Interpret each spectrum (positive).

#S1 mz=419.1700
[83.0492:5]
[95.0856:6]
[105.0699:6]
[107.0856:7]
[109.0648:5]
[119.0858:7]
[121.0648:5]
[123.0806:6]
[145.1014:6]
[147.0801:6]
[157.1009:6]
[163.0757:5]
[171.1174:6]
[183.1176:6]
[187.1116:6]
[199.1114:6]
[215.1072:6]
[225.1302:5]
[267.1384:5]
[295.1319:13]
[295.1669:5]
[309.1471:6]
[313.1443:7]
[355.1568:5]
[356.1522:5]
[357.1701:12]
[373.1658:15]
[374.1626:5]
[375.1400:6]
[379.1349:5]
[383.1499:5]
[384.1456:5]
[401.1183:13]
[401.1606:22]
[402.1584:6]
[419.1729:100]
Mass differences fit H2O to 401.1606, 2 H2O to 383.1499, CH2O2 to 373.1658. Low-mass fragments fit 171.1174 C13H15+, 157.1009 C12H13+, 145.1014 C11H13+, 123.0806 C8H11O+, 121.0648 C8H9O+, 119.0858 C9H11+, 109.0648 C7H9O+, 107.0856 C8H11+, 105.0699 C8H9+, 95.0856 C7H11+, 83.0492 C5H7O+. Elutes at 304 s.

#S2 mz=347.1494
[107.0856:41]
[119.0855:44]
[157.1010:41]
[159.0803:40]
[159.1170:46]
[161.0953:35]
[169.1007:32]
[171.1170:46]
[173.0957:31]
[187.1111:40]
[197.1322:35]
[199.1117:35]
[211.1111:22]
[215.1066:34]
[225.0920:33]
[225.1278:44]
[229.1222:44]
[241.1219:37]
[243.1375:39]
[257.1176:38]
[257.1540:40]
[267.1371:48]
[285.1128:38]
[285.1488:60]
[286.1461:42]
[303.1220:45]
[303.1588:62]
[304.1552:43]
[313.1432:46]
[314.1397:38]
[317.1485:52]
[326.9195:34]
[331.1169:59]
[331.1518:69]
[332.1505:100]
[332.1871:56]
Reads as calcium adduct ion (CaC16H28O4Na+). Elutes at 304 s.

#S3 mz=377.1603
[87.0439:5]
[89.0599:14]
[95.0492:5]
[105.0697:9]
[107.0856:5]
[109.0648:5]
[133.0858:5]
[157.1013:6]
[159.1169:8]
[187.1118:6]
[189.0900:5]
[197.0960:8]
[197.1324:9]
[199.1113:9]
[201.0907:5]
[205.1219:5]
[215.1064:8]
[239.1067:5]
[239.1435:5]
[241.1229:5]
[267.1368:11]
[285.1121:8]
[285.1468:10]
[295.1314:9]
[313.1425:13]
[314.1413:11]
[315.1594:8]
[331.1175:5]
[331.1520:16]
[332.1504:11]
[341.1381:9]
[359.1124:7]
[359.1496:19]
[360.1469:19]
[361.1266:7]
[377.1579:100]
Likely formula C20H24O7 ([M+H]+, ion C20H25O7+). A better scan would help confirm this. Elutes at 303 s.
Fragment ions: 377.1579 C20H25O7+ (precursor); 359.1496 C20H23O6+; 341.1381 C20H21O5+; 331.1175 C18H19O6+; 315.1594 C19H23O4+; 313.1425 C19H21O4+; 285.1121 C17H17O4+; 267.1368 C18H19O2+; 241.1229 C16H17O2+; 239.1435 C17H19O+; 239.1067 C16H15O2+; 215.1064 C14H15O2+; 205.1219 C13H17O2+; 201.0907 C13H13O2+; 199.1113 C14H15O+; 197.1324 C15H17+; 197.0960 C14H13O+; 187.1118 C13H15O+; 159.1169 C12H15+; 157.1013 C12H13+; 133.0858 C6H13O3+; 109.0648 C7H9O+; 107.0856 C8H11+; 105.0697 C8H9+; 95.0492 C6H7O+; 89.0599 C4H9O2+; 87.0439 C4H7O2+

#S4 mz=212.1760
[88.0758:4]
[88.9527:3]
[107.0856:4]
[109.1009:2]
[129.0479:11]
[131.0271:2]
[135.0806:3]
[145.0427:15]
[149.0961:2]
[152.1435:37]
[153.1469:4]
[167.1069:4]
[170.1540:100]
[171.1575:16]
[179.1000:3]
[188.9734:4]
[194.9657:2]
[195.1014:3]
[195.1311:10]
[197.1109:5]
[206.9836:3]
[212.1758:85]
Ion formula probably C11H22N3O+. A better scan would help confirm this. Elutes at 303 s.
Fragment ions: 212.1758 C11H22N3O+ (precursor); 170.1540 C10H20NO+; 152.1435 C10H18N+

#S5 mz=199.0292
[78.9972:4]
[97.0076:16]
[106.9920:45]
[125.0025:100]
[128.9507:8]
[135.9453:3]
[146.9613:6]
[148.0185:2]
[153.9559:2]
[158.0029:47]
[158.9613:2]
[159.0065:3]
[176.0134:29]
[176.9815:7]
Reads as inorganic or metal-containing ion. A better scan would help confirm this. Elutes at 303 s.

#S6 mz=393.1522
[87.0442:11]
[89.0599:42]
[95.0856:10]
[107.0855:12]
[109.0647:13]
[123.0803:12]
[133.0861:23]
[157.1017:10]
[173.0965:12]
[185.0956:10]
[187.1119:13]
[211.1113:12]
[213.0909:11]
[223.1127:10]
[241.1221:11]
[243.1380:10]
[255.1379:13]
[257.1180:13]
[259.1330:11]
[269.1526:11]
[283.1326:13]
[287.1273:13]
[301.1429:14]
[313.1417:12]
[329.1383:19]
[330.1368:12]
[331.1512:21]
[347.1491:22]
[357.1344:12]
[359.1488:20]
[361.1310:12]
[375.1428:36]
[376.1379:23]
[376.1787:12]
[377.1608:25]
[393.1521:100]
Ranked ion formulas (unconfirmed): C20H25O8+, score 0.81. If right, neutral C20H24O8, [M+H]+. Under C20H25O8+: main product ions: 375.1428 C20H23O7+, 357.1344 C20H21O6+, 347.1491 C19H23O6+, 329.1383 C19H21O5+, 301.1429 C18H21O4+, 287.1273 C17H19O4+, 283.1326 C18H19O3+, 269.1526 C18H21O2+, 259.1330 C16H19O3+, 257.1180 C16H17O3+, 255.1379 C17H19O2+, 243.1380 C16H19O2+, 241.1221 C16H17O2+, 223.1127 C16H15O+, 213.0909 C14H13O2+, 211.1113 C15H15O+, 187.1119 C13H15O+, 185.0956 C13H13O+, 173.0965 C12H13O+, 157.1017 C12H13+, 133.0861 C6H13O3+, 123.0803 C8H11O+, 109.0647 C7H9O+, 107.0855 C8H11+, 95.0856 C7H11+, 89.0599 C4H9O2+, 87.0442 C4H7O2+. Mass differences fit H2O to 375.1428. Elutes at 302 s.

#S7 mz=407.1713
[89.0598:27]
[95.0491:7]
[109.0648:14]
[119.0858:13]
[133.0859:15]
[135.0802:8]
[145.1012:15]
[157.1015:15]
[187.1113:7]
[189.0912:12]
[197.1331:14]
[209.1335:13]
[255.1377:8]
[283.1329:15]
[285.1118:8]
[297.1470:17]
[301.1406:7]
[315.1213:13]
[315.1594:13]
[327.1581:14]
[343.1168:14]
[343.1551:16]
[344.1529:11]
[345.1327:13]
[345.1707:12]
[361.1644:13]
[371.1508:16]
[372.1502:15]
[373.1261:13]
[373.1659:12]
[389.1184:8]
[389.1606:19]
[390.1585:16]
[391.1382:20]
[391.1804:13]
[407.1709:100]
Ion formula probably C21H27O8+. A better scan would help confirm this. Elutes at 302 s.
Fragment ions: 407.1709 C21H27O8+ (precursor); 391.1382 C20H23O8+; 389.1606 C21H25O7+; 361.1644 C20H25O6+; 345.1707 C20H25O5+; 345.1327 C19H21O6+; 343.1551 C20H23O5+; 343.1168 C19H19O6+; 327.1581 C20H23O4+; 315.1594 C19H23O4+; 285.1118 C17H17O4+; 283.1329 C18H19O3+; 255.1377 C17H19O2+; 209.1335 C16H17+; 197.1331 C15H17+; 189.0912 C12H13O2+; 187.1113 C13H15O+; 157.1015 C12H13+; 145.1012 C11H13+; 135.0802 C9H11O+; 133.0859 C6H13O3+; 119.0858 C9H11+; 109.0648 C7H9O+; 95.0491 C6H7O+; 89.0598 C4H9O2+

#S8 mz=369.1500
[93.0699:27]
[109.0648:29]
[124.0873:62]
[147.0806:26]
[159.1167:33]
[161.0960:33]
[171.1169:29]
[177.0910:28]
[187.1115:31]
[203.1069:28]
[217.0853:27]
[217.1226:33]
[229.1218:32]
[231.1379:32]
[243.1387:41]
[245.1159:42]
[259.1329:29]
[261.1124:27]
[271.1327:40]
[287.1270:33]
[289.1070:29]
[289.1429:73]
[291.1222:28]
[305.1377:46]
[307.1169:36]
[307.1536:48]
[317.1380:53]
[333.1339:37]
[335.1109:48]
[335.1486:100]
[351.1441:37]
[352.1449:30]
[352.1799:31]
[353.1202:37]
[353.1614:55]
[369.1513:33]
Low-mass fragments fit 171.1169 C13H15+, 159.1167 C12H15+, 109.0648 C7H9O+, 93.0699 C7H9+. Elutes at 303 s.

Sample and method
Source given for the study: environmental samples
Acquired on: Q Exactive
Preparation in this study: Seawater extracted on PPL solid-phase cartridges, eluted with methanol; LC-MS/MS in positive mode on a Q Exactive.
Extract: PPL solid-phase extraction
Method: positive mode
Material: seawater dissolved organic matter
Project: Marine DOM Hawaii K-Bay Survey
Keywords: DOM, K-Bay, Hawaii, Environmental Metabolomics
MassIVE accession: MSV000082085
